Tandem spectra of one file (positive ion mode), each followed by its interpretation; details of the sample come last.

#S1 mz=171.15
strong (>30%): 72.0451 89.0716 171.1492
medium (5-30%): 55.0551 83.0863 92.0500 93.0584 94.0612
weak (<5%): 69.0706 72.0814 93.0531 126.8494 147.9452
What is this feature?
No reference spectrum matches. No formula scored well. By mass alone: 89.0716 C3H9N2O+. It comes off at 432 s.

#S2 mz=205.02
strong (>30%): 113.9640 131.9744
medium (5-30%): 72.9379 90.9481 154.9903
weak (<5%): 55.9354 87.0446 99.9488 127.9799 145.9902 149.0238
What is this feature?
Reads as inorganic or metal-containing ion. It comes off at 433 s.

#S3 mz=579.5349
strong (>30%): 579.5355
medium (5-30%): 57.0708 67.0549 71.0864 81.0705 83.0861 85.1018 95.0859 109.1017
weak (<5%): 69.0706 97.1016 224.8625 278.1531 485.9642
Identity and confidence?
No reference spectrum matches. No formula scored well. By mass alone: 109.1017 C8H13+, 97.1016 C7H13+, 95.0859 C7H11+, 85.1018 C6H13+, 83.0861 C6H11+, 81.0705 C6H9+. It comes off at 433 s.

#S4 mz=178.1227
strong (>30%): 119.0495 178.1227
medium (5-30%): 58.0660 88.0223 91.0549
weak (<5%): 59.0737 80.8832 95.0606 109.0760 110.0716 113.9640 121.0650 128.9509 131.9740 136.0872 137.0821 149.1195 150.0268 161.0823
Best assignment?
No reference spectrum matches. No formula scored well. By mass alone: 137.0821 C6H9N4+, 136.0872 C7H10N3+, 121.0650 C8H9O+, 110.0716 C5H8N3+, 91.0549 C7H7+. It comes off at 433 s.

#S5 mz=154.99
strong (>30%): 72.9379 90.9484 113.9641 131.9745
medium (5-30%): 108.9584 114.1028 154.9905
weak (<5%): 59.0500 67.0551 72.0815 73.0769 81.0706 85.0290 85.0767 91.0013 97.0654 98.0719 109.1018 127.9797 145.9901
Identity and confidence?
Reads as inorganic or metal-containing ion. It comes off at 433 s.

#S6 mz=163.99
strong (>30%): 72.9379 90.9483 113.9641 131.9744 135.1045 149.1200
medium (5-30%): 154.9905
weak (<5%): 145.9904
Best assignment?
Reads as inorganic or metal-containing ion. It comes off at 433 s.

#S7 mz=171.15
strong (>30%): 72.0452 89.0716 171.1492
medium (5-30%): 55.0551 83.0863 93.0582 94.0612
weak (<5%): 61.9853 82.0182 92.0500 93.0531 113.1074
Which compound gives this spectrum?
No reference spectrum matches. No formula scored well. By mass alone: 89.0716 C3H9N2O+. It comes off at 434 s.

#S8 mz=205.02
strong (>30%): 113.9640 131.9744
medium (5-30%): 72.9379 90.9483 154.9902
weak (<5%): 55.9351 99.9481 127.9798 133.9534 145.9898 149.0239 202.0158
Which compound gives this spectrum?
Reads as inorganic or metal-containing ion. It comes off at 435 s.

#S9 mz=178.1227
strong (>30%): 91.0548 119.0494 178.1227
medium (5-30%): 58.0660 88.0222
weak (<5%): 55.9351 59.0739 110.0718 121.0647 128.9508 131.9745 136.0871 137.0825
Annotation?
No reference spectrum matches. No formula scored well. By mass alone: 121.0647 C8H9O+, 91.0548 C7H7+. It comes off at 435 s.

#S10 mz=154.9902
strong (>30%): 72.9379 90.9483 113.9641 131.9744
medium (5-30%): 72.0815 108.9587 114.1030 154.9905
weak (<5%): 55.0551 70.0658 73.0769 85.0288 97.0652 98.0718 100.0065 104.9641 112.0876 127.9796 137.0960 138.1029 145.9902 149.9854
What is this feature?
Reads as inorganic or metal-containing ion. It comes off at 436 s.

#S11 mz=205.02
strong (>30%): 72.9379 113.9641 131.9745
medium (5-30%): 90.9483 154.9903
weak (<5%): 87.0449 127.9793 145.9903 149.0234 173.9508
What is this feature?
Reads as inorganic or metal-containing ion. It comes off at 437 s.

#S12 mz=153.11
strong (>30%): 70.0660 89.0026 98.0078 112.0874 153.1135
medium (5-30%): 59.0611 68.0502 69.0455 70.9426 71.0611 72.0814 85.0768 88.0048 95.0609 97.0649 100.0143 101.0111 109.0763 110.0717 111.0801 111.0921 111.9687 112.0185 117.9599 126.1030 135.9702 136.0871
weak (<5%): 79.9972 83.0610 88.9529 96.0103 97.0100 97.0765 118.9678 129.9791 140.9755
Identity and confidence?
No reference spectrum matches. No formula scored well. By mass alone: 72.0814 C4H10N+. It comes off at 437 s.

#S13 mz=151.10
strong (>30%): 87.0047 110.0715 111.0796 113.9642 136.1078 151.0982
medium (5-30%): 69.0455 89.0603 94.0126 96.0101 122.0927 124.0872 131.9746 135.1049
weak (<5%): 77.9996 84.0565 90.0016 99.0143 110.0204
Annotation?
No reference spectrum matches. No formula scored well. By mass alone: 124.0872 C6H10N3+, 110.0715 C5H8N3+. It comes off at 438 s.

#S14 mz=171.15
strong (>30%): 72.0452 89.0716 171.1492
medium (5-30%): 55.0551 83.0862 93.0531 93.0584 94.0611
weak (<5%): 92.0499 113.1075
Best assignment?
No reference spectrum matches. No formula scored well. By mass alone: 89.0716 C3H9N2O+. It comes off at 439 s.

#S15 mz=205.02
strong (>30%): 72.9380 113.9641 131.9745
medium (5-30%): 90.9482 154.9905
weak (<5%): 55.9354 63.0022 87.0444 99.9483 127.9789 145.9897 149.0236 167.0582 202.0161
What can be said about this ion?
Reads as inorganic or metal-containing ion. It comes off at 440 s.

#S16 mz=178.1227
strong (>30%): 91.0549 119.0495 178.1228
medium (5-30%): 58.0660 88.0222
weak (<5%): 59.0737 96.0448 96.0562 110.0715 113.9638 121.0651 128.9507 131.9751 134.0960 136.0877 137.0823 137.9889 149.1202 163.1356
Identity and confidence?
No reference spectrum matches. No formula scored well. By mass alone: 121.0651 C8H9O+, 91.0549 C7H7+. It comes off at 440 s.

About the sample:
Organism or sample type: Botrytis cinerea
Acquired on: Q Exactive Plus
Preparation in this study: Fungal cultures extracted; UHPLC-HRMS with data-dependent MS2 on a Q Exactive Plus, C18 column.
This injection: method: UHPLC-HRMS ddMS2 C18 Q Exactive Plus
Project: environmental fungi dataset 01
